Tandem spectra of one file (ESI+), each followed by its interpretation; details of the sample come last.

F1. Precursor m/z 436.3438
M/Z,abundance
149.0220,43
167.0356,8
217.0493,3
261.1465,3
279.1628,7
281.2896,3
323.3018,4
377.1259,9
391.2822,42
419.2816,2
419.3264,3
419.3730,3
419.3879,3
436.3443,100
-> Composition C26H46NO4+; not identified further. A better scan would help confirm this. Observed at 3.3 min.

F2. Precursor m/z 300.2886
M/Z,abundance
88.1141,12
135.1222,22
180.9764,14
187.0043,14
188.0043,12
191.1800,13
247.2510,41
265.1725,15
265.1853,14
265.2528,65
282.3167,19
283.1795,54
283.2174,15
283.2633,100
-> Precursor loses NH3 to 283.2633, H2O + NH3 to 265.2528. Observed at 3.4 min.

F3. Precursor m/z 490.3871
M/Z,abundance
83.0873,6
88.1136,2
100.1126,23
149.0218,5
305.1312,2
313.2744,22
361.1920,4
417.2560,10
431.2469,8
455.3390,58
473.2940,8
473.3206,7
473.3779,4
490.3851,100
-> Fragments with one fitting formula: 100.1126 C6H14N+. Candidate ion formulas, none certain: C30H52NO4+ (40% of fragment height). Observed at 3.4 min.

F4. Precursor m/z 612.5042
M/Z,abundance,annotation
133.0867,2,
177.1100,2,
270.3151,13,C18H40N+
313.3265,1,
357.3363,1,
371.2291,2,C16H35O9+
457.0033,3,
487.0526,1,
487.0811,1,
508.2851,1,
554.4056,1,
555.3703,3,
595.4788,24,C32H67O9+
612.5035,100,C32H70NO9+ precursor
-> Ion formula probably C32H70NO9+. A better scan would help confirm this. (p = 0.72). Observed at 3.4 min.

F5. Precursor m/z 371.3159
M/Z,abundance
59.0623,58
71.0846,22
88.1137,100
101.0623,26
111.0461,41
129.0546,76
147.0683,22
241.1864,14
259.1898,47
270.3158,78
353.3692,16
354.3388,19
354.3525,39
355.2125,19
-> Fragments with one fitting formula: 71.0846 C5H11+. Observed at 3.4 min.

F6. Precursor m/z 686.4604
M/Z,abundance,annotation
71.0883,3,
113.1307,3,
149.0227,28,C8H5O3+
167.0329,6,C8H7O4+
205.0855,7,C12H13O3+
261.1423,2,
270.3165,3,
279.1581,32,C16H23O4+
296.1852,2,
296.2961,2,
296.3323,18,C20H42N+
391.2843,100,C24H39O4+
408.3136,7,C24H42NO4+
686.4659,15,C40H64NO8+ precursor
-> Ion formula probably C40H64NO8+. This ion alone may not settle the call. (p = 0.76). Observed at 3.5 min.

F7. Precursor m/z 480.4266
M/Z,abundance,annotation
88.1135,43,
89.1163,14,
133.0814,5,
133.0861,5,
167.9932,24,
239.1511,7,
313.3078,3,
339.2856,9,
409.3578,4,
427.3843,4,
445.3354,4,
462.2358,5,
462.3936,5,
463.4009,100,C26H55O6+
-> Tentatively 2-[2-[2-[2-(2-hexadecoxyethoxy)ethoxy]ethoxy]ethoxy]ethanol, CCCCCCCCCCCCCCCCOCCOCCOCCOCCOCCO or a related isomer (C26H54O6, [M+NH4]+). (p = 0.60). Observed at 3.6 min.
Structure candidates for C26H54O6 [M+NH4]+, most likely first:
- 2-[2-[2-[2-(2-hexadecoxyethoxy)ethoxy]ethoxy]ethoxy]ethanol, CCCCCCCCCCCCCCCCOCCOCCOCCOCCOCCO 60%
- none of these 40%

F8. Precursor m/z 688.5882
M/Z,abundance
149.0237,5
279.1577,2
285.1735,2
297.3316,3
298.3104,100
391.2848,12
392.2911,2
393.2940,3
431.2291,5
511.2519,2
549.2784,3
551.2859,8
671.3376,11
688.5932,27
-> Candidate ion formulas, none certain: C43H78NO5+ (55% of fragment height). Observed at 3.6 min.

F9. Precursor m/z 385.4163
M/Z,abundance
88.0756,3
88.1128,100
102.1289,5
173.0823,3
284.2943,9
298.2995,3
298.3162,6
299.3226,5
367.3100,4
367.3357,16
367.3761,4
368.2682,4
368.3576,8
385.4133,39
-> Fragments with one fitting formula: 102.1289 C6H16N+, 88.1128 C5H14N+. Candidate ion formulas, none certain: C24H53N2O+ (43% of fragment height). Observed at 3.6 min.

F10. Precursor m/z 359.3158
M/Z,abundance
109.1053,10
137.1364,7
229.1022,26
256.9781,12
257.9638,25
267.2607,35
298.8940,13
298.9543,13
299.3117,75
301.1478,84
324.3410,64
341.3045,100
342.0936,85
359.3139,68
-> Composition C21H43O4+; not identified further. A better scan would help confirm this. Observed at 3.7 min.

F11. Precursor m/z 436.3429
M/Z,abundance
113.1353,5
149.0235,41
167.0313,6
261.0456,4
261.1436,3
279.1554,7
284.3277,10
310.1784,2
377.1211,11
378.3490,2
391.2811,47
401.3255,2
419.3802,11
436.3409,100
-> Ion formula probably C26H46NO4+. A better scan would help confirm this. Observed at 3.8 min.

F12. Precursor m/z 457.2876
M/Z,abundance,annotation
289.0986,11,C16H18O3P+
345.1624,30,C20H26O3P+
397.2972,1,
401.2247,100,C24H34O3P+
457.2873,84,C28H42O3P+ precursor
-> Likely formula C28H41O3P ([M+H]+, ion C28H42O3P+). (p = 0.71). Observed at 3.8 min.
Structure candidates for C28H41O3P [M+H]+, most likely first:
- CC(C)(C)c1cc(C(C)(C)C)c2op(O)oc3c(C(C)(C)C)cc(C(C)(C)C)cc3c2c1 27%
- none of these 73%

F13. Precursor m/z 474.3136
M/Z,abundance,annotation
289.0969,5,
345.1600,18,C20H26O3P+
401.2242,73,C24H34O3P+
457.2866,100,C28H42O3P+
474.3120,12,C28H45NO3P+ precursor
-> Ion formula probably C28H45NO3P+. This ion alone may not settle the call. (p = 0.60). Observed at 3.8 min.

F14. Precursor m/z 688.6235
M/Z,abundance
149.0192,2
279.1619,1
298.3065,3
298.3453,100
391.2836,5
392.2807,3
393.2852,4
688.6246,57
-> Candidate ion formulas, none certain: C44H82NO4+ (84% of fragment height). Under C44H82NO4+: fragment formulas: 391.2836 C24H39O4+, 298.3453 C20H44N+. Observed at 3.8 min.

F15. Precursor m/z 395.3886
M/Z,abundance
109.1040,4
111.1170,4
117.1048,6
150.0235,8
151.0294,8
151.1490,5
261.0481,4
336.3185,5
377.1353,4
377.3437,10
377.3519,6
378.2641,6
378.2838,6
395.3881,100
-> Ion formula probably C26H51O2+. A better scan would help confirm this. Observed at 3.8 min.

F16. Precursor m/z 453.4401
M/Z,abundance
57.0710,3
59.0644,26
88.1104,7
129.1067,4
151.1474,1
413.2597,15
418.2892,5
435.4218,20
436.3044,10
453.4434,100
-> Ion formula probably C28H57N2O2+. This ion alone may not settle the call. Observed at 3.8 min.

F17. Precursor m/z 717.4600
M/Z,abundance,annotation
135.0802,6,C9H11O+
149.0960,3,C10H13O+
163.1475,2,C12H19+
191.1430,59,C13H19O+
269.1546,1,
325.2169,1,
410.1698,4,C22H24N3O5+
466.2405,1,
508.2813,2,
532.2444,4,C30H34N3O6+
588.3063,5,C34H42N3O6+
644.3672,19,C38H50N3O6+
700.4313,46,C42H58N3O6+
717.4586,100,C42H61N4O6+ precursor
-> Tentatively Antioxidant TH-1790, Cc1cc(C(C)(C)C)c(O)c(C)c1Cn1c(=O)n(Cc2c(C)cc(C(C)(C)C)c(O)c2C)c(=O)n(Cc2c(C)cc(C(C)(C)C)c(O)c2C)c1=O (C42H57N3O6, [M+NH4]+). (p = 0.65). Observed at 3.8 min.
Structure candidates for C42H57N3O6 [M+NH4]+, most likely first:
- Antioxidant TH-1790, Cc1cc(C(C)(C)C)c(O)c(C)c1Cn1c(=O)n(Cc2c(C)cc(C(C)(C)C)c(O)c2C)c(=O)n(Cc2c(C)cc(C(C)(C)C)c(O)c2C)c1=O 65%
- none of these 35%

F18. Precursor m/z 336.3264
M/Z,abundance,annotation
81.0722,2,
83.0878,3,
95.0858,5,C7H11+
97.1032,3,
109.1029,3,
121.1049,3,
123.1175,3,C9H15+
203.1747,2,
234.8983,2,
235.2284,2,
301.1667,2,
301.2883,8,C22H37+
319.2986,34,C22H39O+
336.3269,100,C22H42NO+ precursor
-> Composition C22H42NO+; not identified further. A better scan would help confirm this. (p = 0.98). Observed at 3.8 min.

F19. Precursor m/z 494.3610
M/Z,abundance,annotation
102.1283,1,C6H16N+
103.1320,1,
155.0116,2,
322.3466,19,C22H44N+
340.3569,10,C22H46NO+
420.3254,3,C22H47NO4P+
476.2266,2,
476.3522,8,C25H51NO5P+
477.3315,4,C25H50O6P+
477.4205,1,
492.7913,1,
494.3586,100,C25H53NO6P+ precursor
-> Probably LPE O-20:1, C25H52NO6P, as [M+H]+. (p = 0.90). Observed at 3.8 min.

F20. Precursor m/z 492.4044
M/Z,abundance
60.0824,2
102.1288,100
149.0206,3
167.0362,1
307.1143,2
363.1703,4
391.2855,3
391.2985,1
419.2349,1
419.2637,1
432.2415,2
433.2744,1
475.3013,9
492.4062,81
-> Ion formula probably C30H54NO4+. A better scan would help confirm this. (p = 0.80). Observed at 3.9 min.

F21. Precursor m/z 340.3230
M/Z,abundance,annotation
57.0764,1,
71.0503,2,C4H7O+
71.0887,1,
252.2673,1,C17H34N+
254.2848,5,C17H36N+
270.2787,5,C17H36NO+
280.2997,2,C19H38N+
295.3007,4,C20H39O+
298.1361,1,
299.3137,1,
305.2862,1,
310.3124,2,C20H40NO+
322.3461,5,
340.3222,100,C21H42NO2+ precursor
-> Ion formula probably C21H42NO2+. A better scan would help confirm this. (p = 0.80). Observed at 3.9 min.

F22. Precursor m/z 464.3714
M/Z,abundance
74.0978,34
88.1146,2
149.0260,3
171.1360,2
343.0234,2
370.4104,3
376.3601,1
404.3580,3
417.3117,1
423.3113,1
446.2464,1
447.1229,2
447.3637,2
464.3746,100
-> Ion formula probably C28H50NO4+. A better scan would help confirm this. Observed at 3.9 min.

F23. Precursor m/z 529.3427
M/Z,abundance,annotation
211.0524,5,C10H12O3P+
267.1136,3,C14H20O3P+
284.3311,2,
305.0957,2,C16H18O4P+
361.1553,7,C20H26O4P+
417.2192,23,C24H34O4P+
473.2805,29,C28H42O4P+
527.6398,1,
527.6689,1,
529.3417,100,C32H50O4P+ precursor
-> Ion formula probably C32H50O4P+. (p = 0.52). Observed at 4.1 min.

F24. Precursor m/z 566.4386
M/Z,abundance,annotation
135.1155,1,
147.1170,2,
161.1304,3,
203.1833,1,
215.1805,2,
233.2271,1,
243.2036,2,
284.3304,20,C19H42N+
285.3312,5,
286.3347,7,
287.3387,3,
369.3521,100,C27H45+
394.4045,6,C26H52NO+
566.4410,27,C33H60NO6+ precursor
-> Ion formula probably C33H60NO6+. (p = 0.58). Observed at 4.1 min.
Structure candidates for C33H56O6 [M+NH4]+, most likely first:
- cholesteryl galactoside, CC(C)CCCC(C)C1CCC2C3CC=C4CC(OC5OC(CO)C(O)C(O)C5O)CCC4(C)C3CCC12C 46%
- none of these 54%

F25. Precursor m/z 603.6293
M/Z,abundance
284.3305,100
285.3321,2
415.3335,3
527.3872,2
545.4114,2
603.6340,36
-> Candidate ion formulas, none certain: C39H79N4+ (63% of fragment height). Observed at 4.1 min.

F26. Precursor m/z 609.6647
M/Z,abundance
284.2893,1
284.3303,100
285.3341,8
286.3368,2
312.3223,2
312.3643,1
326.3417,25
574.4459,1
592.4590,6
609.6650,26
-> Candidate ion formulas, none certain: C40H85N2O+ (61% of fragment height). Observed at 4.1 min.

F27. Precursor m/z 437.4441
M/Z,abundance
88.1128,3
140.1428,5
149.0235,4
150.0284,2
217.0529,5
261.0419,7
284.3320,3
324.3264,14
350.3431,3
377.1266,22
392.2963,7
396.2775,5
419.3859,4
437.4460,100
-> Fragments with one fitting formula: 140.1428 C9H18N+, 88.1128 C5H14N+. Observed at 4.1 min.

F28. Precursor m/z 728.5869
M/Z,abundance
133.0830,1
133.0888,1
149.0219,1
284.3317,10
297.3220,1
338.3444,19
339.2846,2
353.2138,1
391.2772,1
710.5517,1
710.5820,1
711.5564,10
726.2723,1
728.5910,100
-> Ion formula probably C38H82NO11+. The call may need more than this one scan. Observed at 4.2 min.

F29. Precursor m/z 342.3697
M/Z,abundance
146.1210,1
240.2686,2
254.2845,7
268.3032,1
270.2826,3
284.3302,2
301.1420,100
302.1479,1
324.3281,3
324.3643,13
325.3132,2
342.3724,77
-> Ion formula probably C22H48NO+. Observed at 4.2 min.

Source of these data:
Species: Mus musculus
Study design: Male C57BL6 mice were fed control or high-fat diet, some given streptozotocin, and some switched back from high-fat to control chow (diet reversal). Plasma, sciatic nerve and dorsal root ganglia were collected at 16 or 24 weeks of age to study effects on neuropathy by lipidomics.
This injection: treatment: control diet; time: 24 weeks of age; material: dorsal root ganglia; strain: C57BL/6
Dataset: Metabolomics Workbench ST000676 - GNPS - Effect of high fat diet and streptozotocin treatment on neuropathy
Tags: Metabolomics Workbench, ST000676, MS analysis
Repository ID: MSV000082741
